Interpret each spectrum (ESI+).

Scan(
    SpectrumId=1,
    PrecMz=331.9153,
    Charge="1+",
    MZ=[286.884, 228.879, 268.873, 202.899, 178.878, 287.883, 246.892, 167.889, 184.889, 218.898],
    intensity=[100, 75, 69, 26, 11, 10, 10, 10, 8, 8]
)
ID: Reads as inorganic or metal-containing ion. Confidence 0.80. Eluted at 655 s.

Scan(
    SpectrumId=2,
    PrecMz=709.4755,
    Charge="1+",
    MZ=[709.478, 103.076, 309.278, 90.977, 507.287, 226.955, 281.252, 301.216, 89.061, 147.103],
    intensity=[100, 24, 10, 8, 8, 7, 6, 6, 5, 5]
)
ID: No annotation. Eluted at 650 s.

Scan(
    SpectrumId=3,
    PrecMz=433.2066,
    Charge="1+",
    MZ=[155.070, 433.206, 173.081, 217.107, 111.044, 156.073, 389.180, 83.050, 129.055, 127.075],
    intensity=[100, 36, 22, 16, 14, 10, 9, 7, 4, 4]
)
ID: [M+H]+ of C20H32O10; best candidate, uncertain: 1,4,7,14,17,20-hexaoxacyclohexacosane-8,13,21,26-tetrone, O=C1CCCCC(=O)OCCOCCOC(=O)CCCCC(=O)OCCOCCO1. Class: Carboxylic acids and derivatives. Confidence 0.67. Eluted at 591 s.
Chance of each structure for C20H32O10 [M+H]+: 1,4,7,14,17,20-hexaoxacyclohexacosane-8,13,21,26-tetrone, O=C1CCCCC(=O)OCCOCCOC(=O)CCCCC(=O)OCCOCCO1 (0.67); none of these (0.33)
Peak formulas, by exact mass: 83.050 C5H7O+; 111.044 C6H7O2+; 127.075 C7H11O2+; 129.055 C6H9O3+; 217.107 C10H17O5+; 389.180 C18H29O9+ (loss of C2H4O); 433.206 precursor

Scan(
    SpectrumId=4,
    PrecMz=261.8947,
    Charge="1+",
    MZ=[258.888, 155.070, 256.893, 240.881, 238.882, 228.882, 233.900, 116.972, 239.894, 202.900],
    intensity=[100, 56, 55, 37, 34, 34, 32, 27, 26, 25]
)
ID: Reads as inorganic or metal-containing ion. Confidence 0.80. Eluted at 656 s.

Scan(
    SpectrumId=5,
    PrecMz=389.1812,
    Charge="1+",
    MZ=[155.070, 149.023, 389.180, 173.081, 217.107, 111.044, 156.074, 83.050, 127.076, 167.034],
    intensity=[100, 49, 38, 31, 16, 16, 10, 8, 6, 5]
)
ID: [M+H]+ of C18H28O9; best candidate, uncertain: 1,4,7,14,17-pentaoxacyclotricosane-8,13,18,23-tetrone, O=C1CCCCC(=O)OCCOC(=O)CCCCC(=O)OCCOCCO1. Confidence 0.65. Eluted at 634 s.
Chance of each structure for C18H28O9 [M+H]+: 1,4,7,14,17-pentaoxacyclotricosane-8,13,18,23-tetrone, O=C1CCCCC(=O)OCCOC(=O)CCCCC(=O)OCCOCCO1 (0.65); none of these (0.35)
Peak formulas, by exact mass: 83.050 C5H7O+; 111.044 C6H7O2+; 127.076 C7H11O2+; 149.023 C8H5O3+; 167.034 C8H7O4+; 217.107 C10H17O5+; 389.180 precursor

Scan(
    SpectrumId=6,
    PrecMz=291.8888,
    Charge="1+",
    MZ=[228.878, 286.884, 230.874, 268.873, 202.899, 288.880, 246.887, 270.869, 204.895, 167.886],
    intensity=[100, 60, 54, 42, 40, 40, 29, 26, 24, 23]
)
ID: Reads as inorganic or metal-containing ion. Confidence 0.80. Eluted at 656 s.

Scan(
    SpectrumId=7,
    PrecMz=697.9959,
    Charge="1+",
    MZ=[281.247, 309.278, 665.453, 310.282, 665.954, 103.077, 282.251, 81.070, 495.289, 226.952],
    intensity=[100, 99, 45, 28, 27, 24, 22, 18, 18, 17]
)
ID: Small ions: 81.070 C6H9+. Eluted at 647 s.

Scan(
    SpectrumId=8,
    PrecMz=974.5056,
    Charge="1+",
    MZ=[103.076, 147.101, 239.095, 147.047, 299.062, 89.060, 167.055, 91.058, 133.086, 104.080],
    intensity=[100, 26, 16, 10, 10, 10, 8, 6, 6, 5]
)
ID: Small ions: 89.060 C4H9O2+. Eluted at 580 s.

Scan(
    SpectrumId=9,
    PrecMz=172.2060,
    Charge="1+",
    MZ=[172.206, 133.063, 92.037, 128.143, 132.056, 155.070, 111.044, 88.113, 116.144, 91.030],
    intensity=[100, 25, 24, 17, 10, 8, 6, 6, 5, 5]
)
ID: Best ion formula, uncertain: C11H26N+. The call may need more than this one scan. Eluted at 624 s.

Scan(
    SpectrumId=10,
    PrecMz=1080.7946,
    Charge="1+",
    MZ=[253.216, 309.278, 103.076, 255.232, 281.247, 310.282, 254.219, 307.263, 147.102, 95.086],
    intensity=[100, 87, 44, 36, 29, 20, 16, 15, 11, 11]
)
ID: Small ions: 95.086 C7H11+. Eluted at 628 s.

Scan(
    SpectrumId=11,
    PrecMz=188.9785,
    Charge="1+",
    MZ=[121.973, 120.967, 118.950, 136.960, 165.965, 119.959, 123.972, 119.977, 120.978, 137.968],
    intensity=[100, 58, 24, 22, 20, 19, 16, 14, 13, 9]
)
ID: Reads as inorganic or metal-containing ion. Confidence 0.80. Eluted at 657 s.

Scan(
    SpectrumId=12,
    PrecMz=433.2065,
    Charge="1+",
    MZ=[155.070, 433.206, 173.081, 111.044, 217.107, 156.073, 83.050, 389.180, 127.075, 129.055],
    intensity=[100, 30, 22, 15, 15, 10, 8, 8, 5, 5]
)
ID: [M+H]+ of C20H32O10; best candidate, uncertain: 1,4,7,14,17,20-hexaoxacyclohexacosane-8,13,21,26-tetrone, O=C1CCCCC(=O)OCCOCCOC(=O)CCCCC(=O)OCCOCCO1. Class: Carboxylic acids and derivatives. Confidence 0.67. Eluted at 626 s.
Chance of each structure for C20H32O10 [M+H]+: 1,4,7,14,17,20-hexaoxacyclohexacosane-8,13,21,26-tetrone, O=C1CCCCC(=O)OCCOCCOC(=O)CCCCC(=O)OCCOCCO1 (0.67); none of these (0.33)
Peak formulas, by exact mass: 83.050 C5H7O+; 111.044 C6H7O2+; 127.075 C7H11O2+; 129.055 C6H9O3+; 217.107 C10H17O5+; 389.180 C18H29O9+ (loss of C2H4O); 433.206 precursor

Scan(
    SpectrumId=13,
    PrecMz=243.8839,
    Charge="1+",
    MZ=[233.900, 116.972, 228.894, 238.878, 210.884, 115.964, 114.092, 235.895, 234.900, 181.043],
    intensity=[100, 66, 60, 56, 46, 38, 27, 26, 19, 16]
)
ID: Reads as inorganic or metal-containing ion. Confidence 0.80. Eluted at 656 s.

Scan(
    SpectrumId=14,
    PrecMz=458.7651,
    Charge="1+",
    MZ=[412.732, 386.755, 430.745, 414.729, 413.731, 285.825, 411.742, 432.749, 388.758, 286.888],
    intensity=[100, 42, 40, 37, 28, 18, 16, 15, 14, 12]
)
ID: Reads as inorganic or metal-containing ion. Confidence 0.80. Eluted at 657 s.

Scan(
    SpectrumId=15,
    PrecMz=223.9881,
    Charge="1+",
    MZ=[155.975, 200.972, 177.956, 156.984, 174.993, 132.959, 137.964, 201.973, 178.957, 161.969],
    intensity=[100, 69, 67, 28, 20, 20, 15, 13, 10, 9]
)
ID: Reads as inorganic or metal-containing ion. Confidence 0.80. Eluted at 651 s.

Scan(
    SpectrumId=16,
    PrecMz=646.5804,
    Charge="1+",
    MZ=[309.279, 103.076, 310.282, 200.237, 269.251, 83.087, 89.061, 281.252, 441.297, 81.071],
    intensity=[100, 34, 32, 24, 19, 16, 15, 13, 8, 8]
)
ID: Best ion formula, uncertain: C41H76NO4+. A better scan would help confirm this. Confidence 0.64. Eluted at 636 s.
Peak formulas, by exact mass: 81.071 C6H9+; 83.087 C6H11+; 103.076 C5H11O2+; 200.237 C13H30N+; 309.279 C20H37O2+

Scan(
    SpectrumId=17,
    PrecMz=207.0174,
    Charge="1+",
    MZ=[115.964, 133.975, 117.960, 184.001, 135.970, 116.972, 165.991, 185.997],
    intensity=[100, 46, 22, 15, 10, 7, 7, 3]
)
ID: Reads as inorganic or metal-containing ion. Confidence 0.80. Eluted at 654 s.

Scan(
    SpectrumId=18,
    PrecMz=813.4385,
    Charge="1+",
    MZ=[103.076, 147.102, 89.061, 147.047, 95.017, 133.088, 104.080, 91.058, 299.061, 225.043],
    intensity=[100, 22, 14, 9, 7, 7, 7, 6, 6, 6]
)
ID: Small ions: 89.061 C4H9O2+. Eluted at 612 s.

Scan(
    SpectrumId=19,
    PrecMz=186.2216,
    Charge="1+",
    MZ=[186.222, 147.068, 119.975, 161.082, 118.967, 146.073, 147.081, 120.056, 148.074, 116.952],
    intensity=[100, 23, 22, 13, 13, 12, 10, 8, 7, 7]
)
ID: Best ion formula, uncertain: C12H28N+. May be an in-source fragment. Eluted at 640 s.

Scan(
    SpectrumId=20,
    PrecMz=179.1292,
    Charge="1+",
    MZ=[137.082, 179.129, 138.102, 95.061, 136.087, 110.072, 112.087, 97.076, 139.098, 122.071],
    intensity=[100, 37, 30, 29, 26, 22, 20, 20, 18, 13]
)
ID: Composition C9H15N4+; not identified further. A better scan would help confirm this. Confidence 0.97. Eluted at 644 s.
Peak formulas, by exact mass: 95.061 C5H7N2+ (loss of C4H8N2); 97.076 C5H9N2+ (loss of C4H6N2); 110.072 C5H8N3+ (loss of C4H7N); 112.087 C5H10N3+ (loss of C4H5N); 122.071 C6H8N3+ (loss of C3H7N); 136.087 C7H10N3+ (loss of C2H5N); 137.082 C6H9N4+ (loss of C3H6); 138.102 C7H12N3+ (loss of C2H3N); 139.098 C6H11N4+ (loss of C3H4); 179.129 precursor

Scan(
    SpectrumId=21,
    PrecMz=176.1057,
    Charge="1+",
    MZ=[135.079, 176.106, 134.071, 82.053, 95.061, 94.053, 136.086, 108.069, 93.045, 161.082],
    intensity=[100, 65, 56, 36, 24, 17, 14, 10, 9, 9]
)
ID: No confident match or formula. Eluted at 574 s.

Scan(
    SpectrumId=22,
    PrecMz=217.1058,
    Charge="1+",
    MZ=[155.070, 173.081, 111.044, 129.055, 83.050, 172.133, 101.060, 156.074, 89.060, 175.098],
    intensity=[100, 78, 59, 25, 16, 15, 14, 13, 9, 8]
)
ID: Small ions: 89.060 C4H9O2+. Eluted at 652 s.

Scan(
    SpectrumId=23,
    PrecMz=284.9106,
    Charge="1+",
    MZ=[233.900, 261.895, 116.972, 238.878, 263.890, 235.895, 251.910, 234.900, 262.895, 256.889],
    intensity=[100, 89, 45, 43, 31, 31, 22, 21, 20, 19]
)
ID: Reads as inorganic or metal-containing ion. Confidence 0.80. Eluted at 656 s.

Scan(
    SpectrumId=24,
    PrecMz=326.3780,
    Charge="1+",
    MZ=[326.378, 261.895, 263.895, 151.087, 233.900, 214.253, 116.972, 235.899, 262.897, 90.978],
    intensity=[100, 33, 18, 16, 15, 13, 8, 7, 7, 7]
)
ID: Best ion formula, uncertain: C22H48N+. The call may need more than this one scan. Eluted at 652 s.

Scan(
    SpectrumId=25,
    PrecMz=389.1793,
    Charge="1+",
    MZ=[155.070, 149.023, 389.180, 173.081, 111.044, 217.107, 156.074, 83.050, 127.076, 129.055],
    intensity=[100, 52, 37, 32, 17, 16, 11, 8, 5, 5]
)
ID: [M+H]+ of C18H28O9; best candidate, uncertain: 1,4,7,14,17-pentaoxacyclotricosane-8,13,18,23-tetrone, O=C1CCCCC(=O)OCCOC(=O)CCCCC(=O)OCCOCCO1. Confidence 0.65. Eluted at 597 s.
Chance of each structure for C18H28O9 [M+H]+: 1,4,7,14,17-pentaoxacyclotricosane-8,13,18,23-tetrone, O=C1CCCCC(=O)OCCOC(=O)CCCCC(=O)OCCOCCO1 (0.65); none of these (0.35)
Peak formulas, by exact mass: 83.050 C5H7O+; 111.044 C6H7O2+; 127.076 C7H11O2+; 129.055 C6H9O3+; 149.023 C8H5O3+; 217.107 C10H17O5+; 389.180 precursor

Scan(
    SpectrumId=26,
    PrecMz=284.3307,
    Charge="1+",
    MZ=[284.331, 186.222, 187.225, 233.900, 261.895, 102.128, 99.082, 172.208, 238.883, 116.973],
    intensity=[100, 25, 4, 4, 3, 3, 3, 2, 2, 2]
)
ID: Best ion formula, uncertain: C19H42N+. A better scan would help confirm this. Confidence 0.81. Eluted at 628 s.
Peak formulas, by exact mass: 102.128 C6H16N+; 186.222 C12H28N+ (loss of C7H14); 284.331 precursor

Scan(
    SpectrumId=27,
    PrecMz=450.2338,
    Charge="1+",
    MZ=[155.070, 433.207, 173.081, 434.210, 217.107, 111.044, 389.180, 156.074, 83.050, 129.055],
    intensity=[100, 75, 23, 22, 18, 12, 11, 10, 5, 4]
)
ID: [M+NH4]+ of C20H32O10, probably 1,4,7,14,17,20-hexaoxacyclohexacosane-8,13,21,26-tetrone, O=C1CCCCC(=O)OCCOCCOC(=O)CCCCC(=O)OCCOCCO1. Class: Carboxylic acids and derivatives. Confidence 0.74. Eluted at 613 s.
Chance of each structure for C20H32O10 [M+NH4]+: 1,4,7,14,17,20-hexaoxacyclohexacosane-8,13,21,26-tetrone, O=C1CCCCC(=O)OCCOCCOC(=O)CCCCC(=O)OCCOCCO1 (0.74); none of these (0.26)
Peak formulas, by exact mass: 83.050 C5H7O+; 111.044 C6H7O2+; 217.107 C10H17O5+; 389.180 C18H29O9+ (loss of C2H7NO); 433.207 C20H33O10+ (loss of NH3)

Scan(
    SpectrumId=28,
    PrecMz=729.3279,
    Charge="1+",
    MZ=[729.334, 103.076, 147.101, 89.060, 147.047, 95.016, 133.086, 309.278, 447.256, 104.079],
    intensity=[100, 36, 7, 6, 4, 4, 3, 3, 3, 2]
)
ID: Small ions: 89.060 C4H9O2+. Commonly read as 89.060 (polyethylene glycol unit), though other structures fit. Eluted at 558 s.

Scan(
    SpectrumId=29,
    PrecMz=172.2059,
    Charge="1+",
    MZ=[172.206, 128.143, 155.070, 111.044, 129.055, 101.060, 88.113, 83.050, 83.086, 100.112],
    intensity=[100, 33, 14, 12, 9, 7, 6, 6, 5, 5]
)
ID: C11H26N+; most likely C11H25N as [M+H]+. No structure assigned. Class: Organonitrogen compounds. A better scan would help confirm this. Confidence 0.78. Eluted at 653 s.
Peak formulas, by exact mass: 83.086 C6H11+ (loss of C5H15N); 88.113 C5H14N+ (loss of C6H12); 100.112 C6H14N+ (loss of C5H12); 128.143 C8H18N+ (loss of C3H8); 172.206 precursor

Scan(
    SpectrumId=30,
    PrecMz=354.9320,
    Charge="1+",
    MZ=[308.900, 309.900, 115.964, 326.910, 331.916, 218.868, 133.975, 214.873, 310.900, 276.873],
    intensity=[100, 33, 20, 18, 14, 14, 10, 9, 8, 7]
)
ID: Reads as inorganic or metal-containing ion. Confidence 0.80. Eluted at 654 s.

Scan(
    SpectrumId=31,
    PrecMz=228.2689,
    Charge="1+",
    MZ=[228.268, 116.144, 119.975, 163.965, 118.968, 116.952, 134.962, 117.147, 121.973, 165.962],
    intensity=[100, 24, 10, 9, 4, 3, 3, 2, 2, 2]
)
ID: Best ion formula, uncertain: C15H34N+. A better scan would help confirm this. Eluted at 654 s.

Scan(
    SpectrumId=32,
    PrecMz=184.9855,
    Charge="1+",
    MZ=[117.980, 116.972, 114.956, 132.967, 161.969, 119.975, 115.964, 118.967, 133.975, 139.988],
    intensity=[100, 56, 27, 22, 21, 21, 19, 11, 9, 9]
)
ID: Reads as inorganic or metal-containing ion. Confidence 0.80. Eluted at 653 s.

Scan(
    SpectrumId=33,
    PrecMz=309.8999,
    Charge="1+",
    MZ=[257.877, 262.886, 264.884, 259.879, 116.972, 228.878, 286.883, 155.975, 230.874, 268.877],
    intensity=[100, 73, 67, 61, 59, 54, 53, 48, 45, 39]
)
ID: Reads as inorganic or metal-containing ion. Confidence 0.80. Eluted at 656 s.

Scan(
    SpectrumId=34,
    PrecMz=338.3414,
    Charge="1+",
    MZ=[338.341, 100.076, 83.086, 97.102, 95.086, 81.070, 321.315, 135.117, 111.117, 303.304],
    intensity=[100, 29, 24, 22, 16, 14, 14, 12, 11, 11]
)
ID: C22H44NO+; most likely C22H43NO as [M+H]+. No structure assigned. Class: Fatty Acyls. Confidence 0.97. Eluted at 553 s.
Peak formulas, by exact mass: 81.070 C6H9+; 83.086 C6H11+; 95.086 C7H11+; 97.102 C7H13+; 100.076 C5H10NO+; 111.117 C8H15+; 135.117 C10H15+; 303.304 C22H39+ (loss of H2O + NH3); 321.315 C22H41O+ (loss of NH3); 338.341 precursor

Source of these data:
Species: Homo sapiens
Mass spectrometer: Q Exactive
Preparation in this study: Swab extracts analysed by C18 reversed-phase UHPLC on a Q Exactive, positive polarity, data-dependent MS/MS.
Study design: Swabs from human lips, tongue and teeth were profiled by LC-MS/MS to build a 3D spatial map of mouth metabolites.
Method: C18 RP-UHPLC, Q Exactive, positive mode
Material: mouth swab
Project: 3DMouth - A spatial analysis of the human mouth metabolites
Tags: Human, Swab, Mouth, Teeth
